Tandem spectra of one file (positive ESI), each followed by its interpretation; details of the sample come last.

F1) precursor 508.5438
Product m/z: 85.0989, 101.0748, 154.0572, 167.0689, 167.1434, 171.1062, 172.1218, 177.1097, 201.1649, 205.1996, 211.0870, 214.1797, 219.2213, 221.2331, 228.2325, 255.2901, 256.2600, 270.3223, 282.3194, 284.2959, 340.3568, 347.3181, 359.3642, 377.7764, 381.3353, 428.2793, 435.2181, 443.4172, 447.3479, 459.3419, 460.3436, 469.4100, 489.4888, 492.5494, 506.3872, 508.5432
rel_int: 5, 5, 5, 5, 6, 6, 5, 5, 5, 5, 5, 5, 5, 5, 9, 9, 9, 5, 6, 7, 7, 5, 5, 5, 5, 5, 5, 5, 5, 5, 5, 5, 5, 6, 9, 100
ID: Tentative composition C34H70NO+. This scan alone may not settle the call. RT 10.6 min.

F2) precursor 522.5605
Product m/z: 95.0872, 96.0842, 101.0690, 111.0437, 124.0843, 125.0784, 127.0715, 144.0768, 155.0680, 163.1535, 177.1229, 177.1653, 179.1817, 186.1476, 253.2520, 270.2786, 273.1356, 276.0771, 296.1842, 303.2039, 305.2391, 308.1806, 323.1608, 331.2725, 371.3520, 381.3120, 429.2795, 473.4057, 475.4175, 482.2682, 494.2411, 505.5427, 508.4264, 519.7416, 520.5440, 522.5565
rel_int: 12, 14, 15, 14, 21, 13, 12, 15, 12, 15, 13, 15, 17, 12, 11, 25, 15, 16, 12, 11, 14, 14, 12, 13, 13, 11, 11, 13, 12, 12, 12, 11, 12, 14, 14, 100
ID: Tentative composition C35H72NO+. Some main peaks are unassigned, so the spectrum may be mixed. RT 10.8 min.

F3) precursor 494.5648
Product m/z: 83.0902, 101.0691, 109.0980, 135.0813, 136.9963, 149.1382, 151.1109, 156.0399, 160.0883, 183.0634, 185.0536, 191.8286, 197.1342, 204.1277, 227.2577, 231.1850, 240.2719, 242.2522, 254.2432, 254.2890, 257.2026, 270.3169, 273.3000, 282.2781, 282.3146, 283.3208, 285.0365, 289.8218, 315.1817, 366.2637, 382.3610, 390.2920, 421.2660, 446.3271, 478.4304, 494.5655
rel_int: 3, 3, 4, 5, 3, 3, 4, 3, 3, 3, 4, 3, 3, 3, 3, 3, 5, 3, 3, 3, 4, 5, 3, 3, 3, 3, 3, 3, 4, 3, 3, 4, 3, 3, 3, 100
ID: Tentative composition C34H72N+. RT 10.8 min.

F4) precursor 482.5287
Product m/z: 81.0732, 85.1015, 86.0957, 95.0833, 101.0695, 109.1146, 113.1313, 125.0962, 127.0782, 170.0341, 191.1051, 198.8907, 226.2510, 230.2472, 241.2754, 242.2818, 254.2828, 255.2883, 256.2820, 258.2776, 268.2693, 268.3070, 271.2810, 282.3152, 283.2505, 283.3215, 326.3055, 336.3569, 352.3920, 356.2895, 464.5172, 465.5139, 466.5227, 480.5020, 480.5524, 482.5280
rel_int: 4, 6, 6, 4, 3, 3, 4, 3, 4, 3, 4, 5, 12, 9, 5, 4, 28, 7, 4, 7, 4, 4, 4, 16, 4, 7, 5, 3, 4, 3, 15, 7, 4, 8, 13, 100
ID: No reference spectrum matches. Tentative formulas, best first: C32H68NO+ (score 0.89, explains 57%). Top candidate: [M+H]+ of C32H67NO. Under C32H68NO+: fragments: 464.5172 C32H66N+, 352.3920 C24H50N+, 282.3152 C19H40N+, 258.2776 C16H36NO+, 254.2828 C17H36N+, 230.2472 C14H32NO+, 226.2510 C15H32N+, 113.1313 C8H17+, 86.0957 C5H12N+, 85.1015 C6H13+. Losses from the precursor: H2O to 464.5172. RT 10.8 min.

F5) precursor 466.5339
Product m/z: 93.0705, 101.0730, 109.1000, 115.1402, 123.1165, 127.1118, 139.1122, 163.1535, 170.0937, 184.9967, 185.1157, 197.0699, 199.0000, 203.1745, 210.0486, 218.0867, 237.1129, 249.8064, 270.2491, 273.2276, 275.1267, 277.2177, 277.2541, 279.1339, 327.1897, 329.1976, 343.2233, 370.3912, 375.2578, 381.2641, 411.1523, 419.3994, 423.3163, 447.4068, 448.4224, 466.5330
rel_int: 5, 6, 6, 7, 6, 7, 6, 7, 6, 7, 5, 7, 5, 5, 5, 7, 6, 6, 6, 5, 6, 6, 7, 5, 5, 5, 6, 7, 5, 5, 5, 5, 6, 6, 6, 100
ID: Tentative composition C32H68N+. This scan alone may not settle the call. RT 11.1 min.

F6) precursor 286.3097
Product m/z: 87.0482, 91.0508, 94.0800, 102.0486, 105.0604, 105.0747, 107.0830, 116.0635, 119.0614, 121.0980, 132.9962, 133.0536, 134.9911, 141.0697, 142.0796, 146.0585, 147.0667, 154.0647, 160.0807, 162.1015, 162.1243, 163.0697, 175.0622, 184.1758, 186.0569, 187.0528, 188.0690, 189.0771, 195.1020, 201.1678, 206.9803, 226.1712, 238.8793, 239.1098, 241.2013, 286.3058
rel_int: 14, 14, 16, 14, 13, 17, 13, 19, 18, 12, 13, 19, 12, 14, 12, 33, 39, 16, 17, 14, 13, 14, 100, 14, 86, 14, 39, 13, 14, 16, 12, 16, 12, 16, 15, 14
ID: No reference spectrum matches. No formula scored well. RT 11.2 min.

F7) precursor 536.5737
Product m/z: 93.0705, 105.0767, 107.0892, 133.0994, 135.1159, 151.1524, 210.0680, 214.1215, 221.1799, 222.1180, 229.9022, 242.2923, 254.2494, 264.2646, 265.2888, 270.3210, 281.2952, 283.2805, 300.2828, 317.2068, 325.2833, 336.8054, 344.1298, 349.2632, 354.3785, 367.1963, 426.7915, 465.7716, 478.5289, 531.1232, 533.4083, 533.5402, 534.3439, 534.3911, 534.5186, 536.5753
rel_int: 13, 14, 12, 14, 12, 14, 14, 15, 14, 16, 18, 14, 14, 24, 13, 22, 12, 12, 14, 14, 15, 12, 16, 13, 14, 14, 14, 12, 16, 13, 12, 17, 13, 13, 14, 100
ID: Tentative composition C36H74NO+. This scan alone may not settle the call. Some main peaks are unassigned, so the spectrum may be mixed. RT 11.3 min.

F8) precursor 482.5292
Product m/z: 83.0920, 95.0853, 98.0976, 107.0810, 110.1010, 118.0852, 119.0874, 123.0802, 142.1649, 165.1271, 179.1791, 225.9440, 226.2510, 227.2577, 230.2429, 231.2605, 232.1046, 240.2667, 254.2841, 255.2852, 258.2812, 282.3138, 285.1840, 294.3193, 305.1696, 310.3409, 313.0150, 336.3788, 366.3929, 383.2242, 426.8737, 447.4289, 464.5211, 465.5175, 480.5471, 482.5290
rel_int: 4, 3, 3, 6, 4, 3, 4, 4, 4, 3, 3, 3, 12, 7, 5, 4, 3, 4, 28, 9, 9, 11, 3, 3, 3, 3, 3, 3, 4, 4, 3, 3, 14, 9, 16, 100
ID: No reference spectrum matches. No formula scored well. Fragments with one fitting formula: 118.0852 C5H12NO2+, 107.0810 C3H11N2O2+, 95.0853 C7H11+. RT 11.4 min.

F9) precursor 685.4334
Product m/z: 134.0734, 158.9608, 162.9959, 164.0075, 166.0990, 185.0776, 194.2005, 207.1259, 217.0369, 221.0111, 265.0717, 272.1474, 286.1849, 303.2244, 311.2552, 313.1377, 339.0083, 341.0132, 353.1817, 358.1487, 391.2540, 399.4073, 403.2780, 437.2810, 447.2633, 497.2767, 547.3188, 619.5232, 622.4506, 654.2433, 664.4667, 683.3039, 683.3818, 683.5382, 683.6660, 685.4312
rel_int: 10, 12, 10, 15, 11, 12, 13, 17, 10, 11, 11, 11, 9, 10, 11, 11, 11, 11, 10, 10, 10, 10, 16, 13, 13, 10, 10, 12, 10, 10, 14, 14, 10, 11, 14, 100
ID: Tentative composition C42H63NaO4P+. Another ion of the same compound would help confirm this. RT 11.4 min.

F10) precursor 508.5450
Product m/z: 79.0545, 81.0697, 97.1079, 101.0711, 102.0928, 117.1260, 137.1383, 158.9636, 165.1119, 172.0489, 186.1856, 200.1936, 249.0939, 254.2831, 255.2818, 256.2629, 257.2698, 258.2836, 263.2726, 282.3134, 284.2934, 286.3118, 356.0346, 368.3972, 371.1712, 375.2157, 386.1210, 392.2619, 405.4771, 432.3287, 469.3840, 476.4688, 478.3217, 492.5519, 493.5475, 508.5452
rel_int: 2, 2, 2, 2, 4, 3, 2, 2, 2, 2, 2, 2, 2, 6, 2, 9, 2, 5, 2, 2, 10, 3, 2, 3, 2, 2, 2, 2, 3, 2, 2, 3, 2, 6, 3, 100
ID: Tentative composition C34H70NO+. RT 11.5 min.

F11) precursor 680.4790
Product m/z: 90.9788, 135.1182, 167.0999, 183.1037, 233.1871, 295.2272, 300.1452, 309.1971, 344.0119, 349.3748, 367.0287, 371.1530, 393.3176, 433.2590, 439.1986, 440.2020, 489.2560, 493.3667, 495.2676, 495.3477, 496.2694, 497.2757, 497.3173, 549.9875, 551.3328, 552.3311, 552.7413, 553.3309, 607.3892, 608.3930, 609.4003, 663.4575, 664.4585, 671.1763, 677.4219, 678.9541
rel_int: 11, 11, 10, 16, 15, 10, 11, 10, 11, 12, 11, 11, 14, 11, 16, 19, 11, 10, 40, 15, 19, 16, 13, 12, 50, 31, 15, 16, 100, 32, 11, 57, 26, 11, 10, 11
ann: -, -, -, C13H13N+•, -, -, -, -, -, -, -, -, C28H41O+, -, -, -, -, -, C30H40O4P+, -, -, -, C31H46O3P+, -, -, C34H49O4P+•, -, C33H48NO4P+•, C38H56O4P+ (C4H11N lost), -, -, C42H64O4P+ (NH3 lost), -, -, -, -
ID: Tentatively Tris(2,4-di-tert-butylphenyl)phosphate, CC(C)(C)c1ccc(OP(=O)(Oc2ccc(C(C)(C)C)cc2C(C)(C)C)Oc2ccc(C(C)(C)C)cc2C(C)(C)C)c(C(C)(C)C)c1 or a related isomer (C42H63O4P, [M+NH4]+). RT 11.5 min.
Chance of each structure for C42H63O4P [M+NH4]+: 0.43 Tris(2,4-di-tert-butylphenyl)phosphate, CC(C)(C)c1ccc(OP(=O)(Oc2ccc(C(C)(C)C)cc2C(C)(C)C)Oc2ccc(C(C)(C)C)cc2C(C)(C)C)c(C(C)(C)C)c1; 0.57 other

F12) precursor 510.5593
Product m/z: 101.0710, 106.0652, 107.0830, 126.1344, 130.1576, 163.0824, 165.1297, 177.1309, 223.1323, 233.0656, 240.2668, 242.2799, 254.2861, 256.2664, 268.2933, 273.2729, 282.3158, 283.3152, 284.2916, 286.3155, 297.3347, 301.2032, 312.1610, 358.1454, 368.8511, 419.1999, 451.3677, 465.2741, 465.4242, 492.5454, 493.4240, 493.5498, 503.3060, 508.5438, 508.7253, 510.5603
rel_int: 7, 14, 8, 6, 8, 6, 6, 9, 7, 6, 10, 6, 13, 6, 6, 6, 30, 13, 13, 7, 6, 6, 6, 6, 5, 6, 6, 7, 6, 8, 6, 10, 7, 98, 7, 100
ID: Tentative composition C34H72NO+. RT 11.6 min.

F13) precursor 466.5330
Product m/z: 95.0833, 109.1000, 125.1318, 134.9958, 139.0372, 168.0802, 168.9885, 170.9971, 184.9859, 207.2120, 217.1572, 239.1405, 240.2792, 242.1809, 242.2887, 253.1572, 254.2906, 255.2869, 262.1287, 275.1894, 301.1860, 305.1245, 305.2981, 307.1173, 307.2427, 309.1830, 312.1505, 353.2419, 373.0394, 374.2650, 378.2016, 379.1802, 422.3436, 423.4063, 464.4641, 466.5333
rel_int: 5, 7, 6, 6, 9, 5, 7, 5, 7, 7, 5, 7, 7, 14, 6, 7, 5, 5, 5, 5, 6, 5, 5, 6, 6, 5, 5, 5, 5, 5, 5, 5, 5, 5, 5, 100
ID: Tentative composition C32H68N+. This scan alone may not settle the call. RT 11.6 min.

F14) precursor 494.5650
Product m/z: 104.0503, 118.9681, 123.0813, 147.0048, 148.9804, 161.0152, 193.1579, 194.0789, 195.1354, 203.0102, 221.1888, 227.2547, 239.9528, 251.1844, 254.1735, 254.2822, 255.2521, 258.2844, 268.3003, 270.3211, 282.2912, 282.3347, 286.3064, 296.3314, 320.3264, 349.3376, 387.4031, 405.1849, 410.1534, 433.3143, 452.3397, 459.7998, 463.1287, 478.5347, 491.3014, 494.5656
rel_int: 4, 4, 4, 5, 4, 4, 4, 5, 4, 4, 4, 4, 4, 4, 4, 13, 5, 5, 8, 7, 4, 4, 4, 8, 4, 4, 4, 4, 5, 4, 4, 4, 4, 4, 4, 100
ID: Tentative composition C34H72N+. RT 11.8 min.

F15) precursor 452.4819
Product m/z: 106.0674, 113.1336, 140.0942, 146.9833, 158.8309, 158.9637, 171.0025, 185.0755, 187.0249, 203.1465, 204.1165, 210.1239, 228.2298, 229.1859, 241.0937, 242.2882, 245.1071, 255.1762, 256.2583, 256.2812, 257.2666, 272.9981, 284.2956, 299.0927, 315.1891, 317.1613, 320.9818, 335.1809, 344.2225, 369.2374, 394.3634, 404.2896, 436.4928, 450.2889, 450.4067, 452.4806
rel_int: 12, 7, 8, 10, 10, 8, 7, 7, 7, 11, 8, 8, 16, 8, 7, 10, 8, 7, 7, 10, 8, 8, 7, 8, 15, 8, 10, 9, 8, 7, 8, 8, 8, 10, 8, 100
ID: Tentative composition C30H62NO+. RT 12.1 min.

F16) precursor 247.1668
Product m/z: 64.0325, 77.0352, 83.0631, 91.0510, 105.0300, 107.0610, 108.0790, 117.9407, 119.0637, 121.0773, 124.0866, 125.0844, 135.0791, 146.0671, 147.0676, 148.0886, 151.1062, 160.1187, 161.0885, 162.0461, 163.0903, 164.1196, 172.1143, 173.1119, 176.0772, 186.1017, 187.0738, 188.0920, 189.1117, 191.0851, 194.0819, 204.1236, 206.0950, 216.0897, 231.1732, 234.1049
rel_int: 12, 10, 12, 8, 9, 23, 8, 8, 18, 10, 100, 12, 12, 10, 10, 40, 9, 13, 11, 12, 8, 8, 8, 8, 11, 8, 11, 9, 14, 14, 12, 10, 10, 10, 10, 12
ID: Tentative composition C12H19N6+. This spectrum alone may not be enough to confirm it. Some main peaks are unassigned, so the spectrum may be mixed. RT 12.1 min.

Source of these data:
Sample origin: Pseudomonas aeruginosa
Instrument: maXis
Strain: PACF09
Treatment: no bicarbonate (control)
Dataset: Bicarbonate and Pseudomonas 3D
Keywords: 3D Microbial culture
